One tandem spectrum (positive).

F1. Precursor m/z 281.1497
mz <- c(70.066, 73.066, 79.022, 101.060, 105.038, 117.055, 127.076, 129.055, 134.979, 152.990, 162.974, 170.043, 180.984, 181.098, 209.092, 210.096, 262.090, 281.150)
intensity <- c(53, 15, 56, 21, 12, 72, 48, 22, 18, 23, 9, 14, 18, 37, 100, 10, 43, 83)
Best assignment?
Ion formula probably C14H21N2O4+. This spectrum alone may not be enough to confirm it. Estimated probability 0.54. Observed at 147 s.
Peak formulas, by exact mass: 70.066 = C4H8N+; 73.066 = C4H9O+; 101.060 = C5H9O2+; 117.055 = C5H9O3+; 127.076 = C7H11O2+; 129.055 = C6H9O3+; 181.098 = C9H13N2O2+; 209.092 = C10H13N2O3+; 281.150 = C14H21N2O4+ precursor

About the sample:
Source: Fusarium fujikuroi
Instrument: Q Exactive
Medium: low-nitrogen ICI medium (6 mM NH4NO3)
Material: culture extract
Treatment: conditioned medium of R. solanacearum GMI1000 (ralsolamycin producer)
Title: Fusarium
Keywords: Co-Culture 10% ICI 100% ICI
